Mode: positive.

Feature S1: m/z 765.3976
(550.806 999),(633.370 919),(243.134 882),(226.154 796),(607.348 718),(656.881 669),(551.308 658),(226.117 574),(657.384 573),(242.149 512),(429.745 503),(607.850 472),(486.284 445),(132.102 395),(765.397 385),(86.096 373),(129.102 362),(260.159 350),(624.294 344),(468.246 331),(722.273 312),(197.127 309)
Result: Low-mass fragments fit 86.096 C5H12N+. Elutes at 240 s.

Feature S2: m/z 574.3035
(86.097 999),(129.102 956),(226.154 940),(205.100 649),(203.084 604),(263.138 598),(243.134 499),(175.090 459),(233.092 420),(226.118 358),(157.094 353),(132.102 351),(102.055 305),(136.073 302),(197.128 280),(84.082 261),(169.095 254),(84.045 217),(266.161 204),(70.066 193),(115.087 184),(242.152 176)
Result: Low-mass fragments fit 115.087 C5H11N2O+, 102.055 C4H8NO2+, 86.097 C5H12N+, 84.045 C4H6NO+, 70.066 C4H8N+. Elutes at 242 s.

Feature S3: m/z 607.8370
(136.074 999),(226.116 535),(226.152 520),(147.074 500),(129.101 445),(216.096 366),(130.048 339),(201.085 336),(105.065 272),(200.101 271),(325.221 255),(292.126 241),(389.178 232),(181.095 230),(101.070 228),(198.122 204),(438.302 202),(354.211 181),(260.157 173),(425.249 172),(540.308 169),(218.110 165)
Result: Low-mass fragments fit 101.070 C4H9N2O+. Elutes at 224 s.

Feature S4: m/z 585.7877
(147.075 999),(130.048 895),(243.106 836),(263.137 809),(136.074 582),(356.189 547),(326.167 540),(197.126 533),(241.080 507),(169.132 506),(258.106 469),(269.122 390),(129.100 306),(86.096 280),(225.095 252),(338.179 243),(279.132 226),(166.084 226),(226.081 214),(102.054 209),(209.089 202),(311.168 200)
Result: Low-mass fragments fit 102.054 C4H8NO2+, 86.096 C5H12N+. Elutes at 226 s.

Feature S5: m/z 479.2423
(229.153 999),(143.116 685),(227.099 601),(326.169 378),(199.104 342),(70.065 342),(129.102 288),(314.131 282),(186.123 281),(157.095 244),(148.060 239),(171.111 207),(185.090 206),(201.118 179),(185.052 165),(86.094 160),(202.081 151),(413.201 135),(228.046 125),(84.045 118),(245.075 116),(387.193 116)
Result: Low-mass fragments fit 84.045 C4H6NO+, 70.065 C4H8N+. Elutes at 229 s.

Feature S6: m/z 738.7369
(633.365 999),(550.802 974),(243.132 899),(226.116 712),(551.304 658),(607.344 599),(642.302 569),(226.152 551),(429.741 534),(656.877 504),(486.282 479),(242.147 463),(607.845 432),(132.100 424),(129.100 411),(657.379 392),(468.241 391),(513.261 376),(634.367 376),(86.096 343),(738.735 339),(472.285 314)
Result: Low-mass fragments fit 86.096 C5H12N+. Elutes at 236 s.

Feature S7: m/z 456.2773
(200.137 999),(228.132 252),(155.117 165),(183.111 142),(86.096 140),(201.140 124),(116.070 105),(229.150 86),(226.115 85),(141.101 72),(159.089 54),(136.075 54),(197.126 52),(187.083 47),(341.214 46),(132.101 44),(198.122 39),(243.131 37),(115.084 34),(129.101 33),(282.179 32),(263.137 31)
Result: Low-mass fragments fit 116.070 C5H10NO2+, 86.096 C5H12N+. Elutes at 227 s.

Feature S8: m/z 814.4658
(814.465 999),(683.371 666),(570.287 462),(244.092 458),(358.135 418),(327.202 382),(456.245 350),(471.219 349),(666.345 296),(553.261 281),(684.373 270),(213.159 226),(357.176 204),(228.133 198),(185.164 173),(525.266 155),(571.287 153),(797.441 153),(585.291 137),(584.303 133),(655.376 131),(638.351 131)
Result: Best ion formula, uncertain: C36H64N9O12+. Elutes at 243 s.
Peak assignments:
- 185.164: C10H21N2O+
- 213.159: C11H21N2O2+
- 228.133: C10H18N3O3+
- 571.287: C27H43N2O11+
- 585.291: C29H45O12+
- 797.441: C36H61N8O12+ (NH3 lost)
- 814.465: precursor

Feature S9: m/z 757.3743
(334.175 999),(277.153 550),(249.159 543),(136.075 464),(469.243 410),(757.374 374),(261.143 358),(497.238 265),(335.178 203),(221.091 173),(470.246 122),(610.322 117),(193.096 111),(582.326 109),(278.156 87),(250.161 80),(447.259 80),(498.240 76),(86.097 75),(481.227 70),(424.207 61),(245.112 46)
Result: [M+H]+ of C37H52N6O11; a weak lead is CC(C)CC(NC(=O)C(N)Cc1ccc(O)cc1)C(=O)NCC(=O)NC(Cc1ccc(O)cc1)C(=O)NC(CC(C)C)C(=O)NC(CCC(=O)O)C(=O)O or something close to it. Elutes at 239 s.
Candidates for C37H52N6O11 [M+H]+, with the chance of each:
- CC(C)CC(NC(=O)C(N)Cc1ccc(O)cc1)C(=O)NCC(=O)NC(Cc1ccc(O)cc1)C(=O)NC(CC(C)C)C(=O)NC(CCC(=O)O)C(=O)O (0.67)
- something else (0.33)
Peak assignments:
- 86.097: C5H12N+
- 136.075: C8H10NO+
- 193.096: C10H13N2O2+
- 221.091: C11H13N2O3+
- 245.112: C10H17N2O5+
- 249.159: C14H21N2O2+
- 261.143: C11H21N2O5+
- 277.153: C15H21N2O3+
- 334.175: C17H24N3O4+
- 424.207: C20H30N3O7+
- 757.374: precursor

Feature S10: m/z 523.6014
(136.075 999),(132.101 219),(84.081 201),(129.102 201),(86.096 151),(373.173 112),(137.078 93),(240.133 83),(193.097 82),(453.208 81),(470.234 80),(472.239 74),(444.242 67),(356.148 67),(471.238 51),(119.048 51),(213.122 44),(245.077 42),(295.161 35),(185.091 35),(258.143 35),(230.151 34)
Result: Low-mass fragments fit 86.096 C5H12N+, 84.081 C5H10N+. Elutes at 240 s.

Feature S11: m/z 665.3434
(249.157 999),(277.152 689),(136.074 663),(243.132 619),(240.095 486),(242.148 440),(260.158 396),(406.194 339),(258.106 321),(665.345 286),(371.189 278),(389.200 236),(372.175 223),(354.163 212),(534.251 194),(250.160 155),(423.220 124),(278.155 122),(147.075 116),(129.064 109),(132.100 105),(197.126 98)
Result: Not annotated. Elutes at 224 s.

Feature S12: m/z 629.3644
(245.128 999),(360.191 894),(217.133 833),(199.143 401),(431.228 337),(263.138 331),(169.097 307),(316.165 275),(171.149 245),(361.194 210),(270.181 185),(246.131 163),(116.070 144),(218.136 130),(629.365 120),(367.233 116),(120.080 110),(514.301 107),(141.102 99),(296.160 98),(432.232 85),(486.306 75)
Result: Low-mass fragments fit 120.080 C8H10N+, 116.070 C5H10NO2+. Tentative formulas, best first: C31H53N2O11+ 0.09. Elutes at 242 s.

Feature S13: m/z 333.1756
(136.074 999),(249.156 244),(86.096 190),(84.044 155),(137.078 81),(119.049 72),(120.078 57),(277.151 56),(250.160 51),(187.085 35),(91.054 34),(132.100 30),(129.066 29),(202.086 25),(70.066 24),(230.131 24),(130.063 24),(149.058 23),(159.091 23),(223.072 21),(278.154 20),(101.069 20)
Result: Best ion formula, uncertain: C13H25N4O6+. This spectrum alone may not be enough to confirm it. Elutes at 226 s.
Peak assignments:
- 84.044: C4H6NO+
- 86.096: C5H12N+
- 119.049: C8H7O+
- 136.074: C6H8N4+•
- 249.156: C9H21N4O4+ (C4H4O2 lost)
- 277.151: C10H21N4O5+ (C3H4O lost)

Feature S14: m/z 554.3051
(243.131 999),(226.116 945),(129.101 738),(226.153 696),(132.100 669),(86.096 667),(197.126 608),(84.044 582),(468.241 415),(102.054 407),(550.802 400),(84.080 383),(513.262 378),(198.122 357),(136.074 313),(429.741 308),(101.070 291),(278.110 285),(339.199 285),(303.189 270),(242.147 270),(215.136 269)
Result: Low-mass fragments fit 102.054 C4H8NO2+, 101.070 C4H9N2O+, 86.096 C5H12N+, 84.080 C5H10N+, 84.044 C4H6NO+. Elutes at 236 s.

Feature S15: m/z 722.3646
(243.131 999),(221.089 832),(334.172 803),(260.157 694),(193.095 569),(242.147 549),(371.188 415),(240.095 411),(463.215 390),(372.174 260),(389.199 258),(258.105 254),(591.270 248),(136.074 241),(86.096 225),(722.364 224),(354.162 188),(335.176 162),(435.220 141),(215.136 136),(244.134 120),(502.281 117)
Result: Low-mass fragments fit 86.096 C5H12N+. Elutes at 237 s.

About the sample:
Source given for the study: food fermentation metagenome
Acquired on: maXis
Preparation in this study: Standard ethanol extraction; C18 reversed-phase UHPLC on a Bruker maXis Impact, positive polarity LC-MS/MS.
Material: feta cheese
Food category: Cheese_blend_of_milks_semi_hard_or_soft
Extract: ethanol
Method: C18 RP-UHPLC, positive, maXis Impact
Study: GFOP - Food - Plate7 cheese
MassIVE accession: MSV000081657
